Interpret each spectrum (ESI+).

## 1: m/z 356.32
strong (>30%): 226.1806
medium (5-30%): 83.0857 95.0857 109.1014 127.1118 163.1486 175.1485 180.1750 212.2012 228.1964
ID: By mass alone: 127.1118 C8H15O+, 109.1014 C8H13+, 95.0857 C7H11+, 83.0857 C6H11+. Formula: undetermined. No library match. RT = 661 s

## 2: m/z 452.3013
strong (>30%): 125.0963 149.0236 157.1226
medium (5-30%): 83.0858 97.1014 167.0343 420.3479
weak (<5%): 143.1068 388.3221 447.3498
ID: By mass alone: 157.1226 C9H17O2+, 125.0963 C8H13O+, 97.1014 C7H13+, 83.0858 C6H11+. Formula: undetermined. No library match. RT = 670 s

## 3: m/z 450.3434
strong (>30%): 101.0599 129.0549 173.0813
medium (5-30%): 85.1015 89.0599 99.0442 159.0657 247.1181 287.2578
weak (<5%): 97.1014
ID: By mass alone: 173.0813 C8H13O4+, 159.0657 C7H11O4+, 129.0549 C6H9O3+, 101.0599 C5H9O2+, 99.0442 C5H7O2+, 89.0599 C4H9O2+, 85.1015 C6H13+. Formula: undetermined. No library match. RT = 666 s

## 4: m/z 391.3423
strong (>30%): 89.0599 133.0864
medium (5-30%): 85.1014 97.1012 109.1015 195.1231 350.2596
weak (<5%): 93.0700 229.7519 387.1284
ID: By mass alone: 133.0864 C6H13O3+, 109.1015 C8H13+, 97.1012 C7H13+, 89.0599 C4H9O2+, 85.1014 C6H13+. Possible markers: 133.0864 (polyethylene glycol unit), 89.0599 (polyethylene glycol unit). Formula: undetermined. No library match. RT = 681 s

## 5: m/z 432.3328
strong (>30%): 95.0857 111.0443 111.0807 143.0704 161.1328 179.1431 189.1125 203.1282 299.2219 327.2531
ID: By mass alone: 161.1328 C12H17+, 143.0704 C7H11O3+, 111.0807 C7H11O+, 111.0443 C6H7O2+, 95.0857 C7H11+. Formula: undetermined. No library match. RT = 669 s

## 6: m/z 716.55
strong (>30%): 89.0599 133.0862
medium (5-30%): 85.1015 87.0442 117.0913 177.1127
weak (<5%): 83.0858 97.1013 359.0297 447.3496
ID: By mass alone: 133.0862 C6H13O3+, 117.0913 C6H13O2+, 89.0599 C4H9O2+, 87.0442 C4H7O2+, 85.1015 C6H13+. Possible markers: 133.0862 (polyethylene glycol unit), 89.0599 (polyethylene glycol unit). Formula: undetermined. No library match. RT = 675 s

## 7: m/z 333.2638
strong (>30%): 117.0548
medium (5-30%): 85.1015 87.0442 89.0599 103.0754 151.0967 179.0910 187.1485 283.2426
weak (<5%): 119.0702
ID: By mass alone: 151.0967 C6H15O4+, 117.0548 C5H9O3+, 103.0754 C5H11O2+, 89.0599 C4H9O2+, 87.0442 C4H7O2+, 85.1015 C6H13+. Possible markers: 89.0599 (polyethylene glycol unit). Formula: undetermined. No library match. RT = 662 s

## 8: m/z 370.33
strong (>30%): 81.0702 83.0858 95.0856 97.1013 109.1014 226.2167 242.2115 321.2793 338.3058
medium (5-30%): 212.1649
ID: By mass alone: 109.1014 C8H13+, 97.1013 C7H13+, 95.0856 C7H11+, 83.0858 C6H11+, 81.0702 C6H9+. Formula: undetermined. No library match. RT = 672 s

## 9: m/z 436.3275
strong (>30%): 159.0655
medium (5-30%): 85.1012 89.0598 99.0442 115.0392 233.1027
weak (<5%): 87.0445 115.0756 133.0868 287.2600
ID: By mass alone: 159.0655 C7H11O4+, 115.0392 C5H7O3+, 99.0442 C5H7O2+, 89.0598 C4H9O2+, 85.1012 C6H13+. Formula: undetermined. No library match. RT = 663 s

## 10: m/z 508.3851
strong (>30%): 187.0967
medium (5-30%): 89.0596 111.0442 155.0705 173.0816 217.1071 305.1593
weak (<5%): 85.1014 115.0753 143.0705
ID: By mass alone: 155.0705 C8H11O3+, 111.0442 C6H7O2+, 89.0596 C4H9O2+. Formula: undetermined. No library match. RT = 669 s

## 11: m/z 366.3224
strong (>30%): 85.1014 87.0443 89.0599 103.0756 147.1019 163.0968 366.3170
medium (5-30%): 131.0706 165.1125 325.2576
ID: By mass alone: 165.1125 C7H17O4+, 163.0968 C7H15O4+, 147.1019 C7H15O3+, 131.0706 C6H11O3+, 103.0756 C5H11O2+, 89.0599 C4H9O2+, 87.0443 C4H7O2+, 85.1014 C6H13+. Possible markers: 89.0599 (polyethylene glycol unit). Formula: undetermined. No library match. RT = 666 s

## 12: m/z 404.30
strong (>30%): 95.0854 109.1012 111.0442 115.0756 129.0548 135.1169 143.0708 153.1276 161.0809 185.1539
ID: By mass alone: 161.0809 C7H13O4+, 153.1276 C10H17O+, 143.0708 C7H11O3+, 135.1169 C10H15+, 129.0548 C6H9O3+, 115.0756 C6H11O2+, 111.0442 C6H7O2+, 109.1012 C8H13+, 95.0854 C7H11+. Formula: undetermined. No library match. RT = 657 s

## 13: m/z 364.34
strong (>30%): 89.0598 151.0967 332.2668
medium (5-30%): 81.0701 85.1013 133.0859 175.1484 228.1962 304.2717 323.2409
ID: By mass alone: 151.0967 C6H15O4+, 133.0859 C6H13O3+, 89.0598 C4H9O2+, 85.1013 C6H13+, 81.0701 C6H9+. Possible markers: 89.0598 (polyethylene glycol unit). Formula: undetermined. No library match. RT = 679 s

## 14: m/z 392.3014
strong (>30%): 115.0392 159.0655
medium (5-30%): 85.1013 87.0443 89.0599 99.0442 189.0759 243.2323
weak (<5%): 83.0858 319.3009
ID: By mass alone: 159.0655 C7H11O4+, 115.0392 C5H7O3+, 99.0442 C5H7O2+, 89.0599 C4H9O2+, 87.0443 C4H7O2+, 85.1013 C6H13+. Possible markers: 89.0599 (polyethylene glycol unit). Formula: undetermined. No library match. RT = 664 s

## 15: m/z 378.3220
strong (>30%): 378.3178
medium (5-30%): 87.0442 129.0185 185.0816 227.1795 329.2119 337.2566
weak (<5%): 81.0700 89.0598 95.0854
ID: By mass alone: 129.0185 C5H5O4+, 95.0854 C7H11+, 89.0598 C4H9O2+, 87.0442 C4H7O2+, 81.0700 C6H9+. Formula: undetermined. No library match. RT = 661 s

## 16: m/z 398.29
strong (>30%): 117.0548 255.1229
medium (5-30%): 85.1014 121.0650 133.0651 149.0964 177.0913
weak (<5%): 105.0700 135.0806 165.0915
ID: By mass alone: 149.0964 C10H13O+, 121.0650 C8H9O+, 117.0548 C5H9O3+, 85.1014 C6H13+. Formula: undetermined. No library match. RT = 660 s

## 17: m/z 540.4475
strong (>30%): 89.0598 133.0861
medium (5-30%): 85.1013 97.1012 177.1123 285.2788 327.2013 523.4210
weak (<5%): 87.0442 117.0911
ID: By mass alone: 133.0861 C6H13O3+, 97.1012 C7H13+, 89.0598 C4H9O2+, 85.1013 C6H13+. Possible markers: 133.0861 (polyethylene glycol unit), 89.0598 (polyethylene glycol unit). Formula: undetermined. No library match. RT = 679 s

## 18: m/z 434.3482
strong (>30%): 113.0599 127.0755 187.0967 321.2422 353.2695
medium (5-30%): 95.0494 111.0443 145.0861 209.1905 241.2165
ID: By mass alone: 145.0861 C7H13O3+, 127.0755 C7H11O2+, 113.0599 C6H9O2+, 111.0443 C6H7O2+, 95.0494 C6H7O+. Formula: undetermined. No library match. RT = 672 s

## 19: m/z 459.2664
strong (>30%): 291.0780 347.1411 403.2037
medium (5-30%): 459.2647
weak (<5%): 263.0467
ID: Formula: undetermined. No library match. RT = 680 s

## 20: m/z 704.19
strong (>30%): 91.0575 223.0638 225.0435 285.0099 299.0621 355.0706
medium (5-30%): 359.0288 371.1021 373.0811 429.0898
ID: Reads as siloxane background ion. RT = 675 s

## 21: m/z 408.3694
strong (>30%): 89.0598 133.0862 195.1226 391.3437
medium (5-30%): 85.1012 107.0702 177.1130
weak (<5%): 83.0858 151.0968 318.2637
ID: By mass alone: 133.0862 C6H13O3+, 107.0702 C4H11O3+, 89.0598 C4H9O2+, 85.1012 C6H13+. Possible markers: 133.0862 (polyethylene glycol unit), 89.0598 (polyethylene glycol unit). Formula: undetermined. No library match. RT = 683 s

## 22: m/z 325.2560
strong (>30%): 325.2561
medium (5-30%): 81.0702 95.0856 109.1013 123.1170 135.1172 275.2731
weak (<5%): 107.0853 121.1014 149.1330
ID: By mass alone: 149.1330 C11H17+, 135.1172 C10H15+, 123.1170 C9H15+, 121.1014 C9H13+, 109.1013 C8H13+, 107.0853 C8H11+, 95.0856 C7H11+, 81.0702 C6H9+. Formula: undetermined. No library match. RT = 677 s

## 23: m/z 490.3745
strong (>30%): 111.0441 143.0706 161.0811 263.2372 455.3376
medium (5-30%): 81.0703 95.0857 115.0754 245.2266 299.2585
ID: By mass alone: 161.0811 C7H13O4+, 143.0706 C7H11O3+, 115.0754 C6H11O2+, 111.0441 C6H7O2+, 95.0857 C7H11+, 81.0703 C6H9+. Formula: undetermined. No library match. RT = 662 s

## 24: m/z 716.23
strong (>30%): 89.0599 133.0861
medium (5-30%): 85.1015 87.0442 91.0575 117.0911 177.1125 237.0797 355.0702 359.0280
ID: Reads as siloxane background ion. RT = 674 s

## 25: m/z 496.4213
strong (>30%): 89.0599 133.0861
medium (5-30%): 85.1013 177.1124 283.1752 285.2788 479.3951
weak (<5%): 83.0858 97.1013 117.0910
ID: By mass alone: 133.0861 C6H13O3+, 89.0599 C4H9O2+, 85.1013 C6H13+. Possible markers: 133.0861 (polyethylene glycol unit), 89.0599 (polyethylene glycol unit). Formula: undetermined. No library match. RT = 679 s

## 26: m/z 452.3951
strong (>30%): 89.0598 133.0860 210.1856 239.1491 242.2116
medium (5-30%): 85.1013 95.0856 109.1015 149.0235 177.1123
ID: By mass alone: 133.0860 C6H13O3+, 109.1015 C8H13+, 95.0856 C7H11+, 89.0598 C4H9O2+, 85.1013 C6H13+. Possible markers: 133.0860 (polyethylene glycol unit), 89.0598 (polyethylene glycol unit). Formula: undetermined. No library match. RT = 678 s

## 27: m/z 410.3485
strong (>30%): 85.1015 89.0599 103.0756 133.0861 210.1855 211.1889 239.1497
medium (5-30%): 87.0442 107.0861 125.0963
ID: By mass alone: 133.0861 C6H13O3+, 125.0963 C8H13O+, 107.0861 C8H11+, 103.0756 C5H11O2+, 89.0599 C4H9O2+, 87.0442 C4H7O2+, 85.1015 C6H13+. Possible markers: 133.0861 (polyethylene glycol unit), 89.0599 (polyethylene glycol unit). Formula: undetermined. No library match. RT = 667 s

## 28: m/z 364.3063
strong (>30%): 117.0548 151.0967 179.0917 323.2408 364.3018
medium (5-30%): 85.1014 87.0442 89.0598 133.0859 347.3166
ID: By mass alone: 151.0967 C6H15O4+, 133.0859 C6H13O3+, 117.0548 C5H9O3+, 89.0598 C4H9O2+, 87.0442 C4H7O2+, 85.1014 C6H13+. Possible markers: 89.0598 (polyethylene glycol unit). Formula: undetermined. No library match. RT = 661 s

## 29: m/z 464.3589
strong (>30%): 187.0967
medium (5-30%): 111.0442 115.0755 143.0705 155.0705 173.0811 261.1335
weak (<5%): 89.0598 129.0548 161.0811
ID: By mass alone: 173.0811 C8H13O4+, 155.0705 C8H11O3+, 143.0705 C7H11O3+, 115.0755 C6H11O2+, 111.0442 C6H7O2+. Formula: undetermined. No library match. RT = 670 s

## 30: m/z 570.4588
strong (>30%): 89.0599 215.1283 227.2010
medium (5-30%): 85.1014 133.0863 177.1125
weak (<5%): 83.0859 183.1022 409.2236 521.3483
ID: By mass alone: 133.0863 C6H13O3+, 89.0599 C4H9O2+, 85.1014 C6H13+. Possible markers: 133.0863 (polyethylene glycol unit), 89.0599 (polyethylene glycol unit). Formula: undetermined. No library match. RT = 665 s

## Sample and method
Source given for the study: environmental samples
Instrument: Q Exactive
Preparation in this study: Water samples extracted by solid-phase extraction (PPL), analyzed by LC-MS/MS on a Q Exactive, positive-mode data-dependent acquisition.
Setting: coral reef, Moorea
Material: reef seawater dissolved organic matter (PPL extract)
Extract: solid-phase extraction (PPL)
Title: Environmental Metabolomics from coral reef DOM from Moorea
Keywords: DOM, Coral Reef, Moorea, Diossolved Organic Matter, Environmental Metabolomics
